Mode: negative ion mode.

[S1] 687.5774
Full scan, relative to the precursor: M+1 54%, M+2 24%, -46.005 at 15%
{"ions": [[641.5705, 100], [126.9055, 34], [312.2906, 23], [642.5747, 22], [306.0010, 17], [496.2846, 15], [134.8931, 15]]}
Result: Ion formula probably C40H79O8-. A better scan would help confirm this. Retention time: 10.3 min.

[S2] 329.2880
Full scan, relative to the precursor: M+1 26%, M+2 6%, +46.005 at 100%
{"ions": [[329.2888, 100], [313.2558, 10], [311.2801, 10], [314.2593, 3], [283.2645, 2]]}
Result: Ion formula probably C20H41OS-. A better scan would help confirm this. Retention time: 10.4 min.

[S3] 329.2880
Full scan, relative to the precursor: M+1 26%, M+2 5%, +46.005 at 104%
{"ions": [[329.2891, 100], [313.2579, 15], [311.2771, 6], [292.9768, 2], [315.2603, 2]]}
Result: Ion formula probably C20H41OS-. A better scan would help confirm this. Retention time: 10.3 min.
Peak assignments: 329.2891 C20H41OS- precursor; 313.2579 C19H37OS-; 311.2771 C20H39S-

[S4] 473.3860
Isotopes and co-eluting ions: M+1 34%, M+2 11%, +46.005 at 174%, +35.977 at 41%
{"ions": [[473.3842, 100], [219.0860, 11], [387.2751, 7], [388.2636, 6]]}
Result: Ion formula probably C27H53O6-. A better scan would help confirm this. Retention time: 10.4 min.

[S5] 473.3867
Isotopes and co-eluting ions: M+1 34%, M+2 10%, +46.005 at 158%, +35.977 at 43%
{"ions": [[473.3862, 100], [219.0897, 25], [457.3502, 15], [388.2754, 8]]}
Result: Ion formula probably C27H53O6-. A better scan would help confirm this. Retention time: 10.4 min.

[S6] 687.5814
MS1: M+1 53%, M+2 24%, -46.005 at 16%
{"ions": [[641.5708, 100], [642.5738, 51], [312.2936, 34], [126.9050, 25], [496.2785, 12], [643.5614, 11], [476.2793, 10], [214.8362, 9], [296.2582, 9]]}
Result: Ion formula probably C40H79O8-. A better scan would help confirm this. Much of the strong signal is not assigned to this ion. Retention time: 10.4 min.

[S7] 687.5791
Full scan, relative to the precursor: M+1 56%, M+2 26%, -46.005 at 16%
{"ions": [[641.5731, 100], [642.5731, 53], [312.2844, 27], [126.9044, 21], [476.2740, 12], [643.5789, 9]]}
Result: Ion formula probably C40H79O8-. A better scan would help confirm this. Retention time: 10.4 min.

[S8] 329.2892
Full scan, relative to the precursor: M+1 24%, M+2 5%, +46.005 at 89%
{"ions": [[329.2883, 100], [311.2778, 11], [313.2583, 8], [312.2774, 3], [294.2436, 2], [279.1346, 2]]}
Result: Ion formula probably C20H41OS-. A better scan would help confirm this. Retention time: 10.4 min.
Peak assignments: 329.2883 C20H41OS- precursor; 313.2583 C19H37OS-; 311.2778 C20H39S-

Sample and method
Source: Asparagopsis taxiformis
Mass spectrometer: Bruker timsTOF
Material: gametophyte thalli
Sampling year: 2022
Time: Summer
Sample: site: Bat galim; chromatography: Reversed phase; Phenomenex Kinetex C18 (50 x 2.1mm,1.7um); temp: 30
Data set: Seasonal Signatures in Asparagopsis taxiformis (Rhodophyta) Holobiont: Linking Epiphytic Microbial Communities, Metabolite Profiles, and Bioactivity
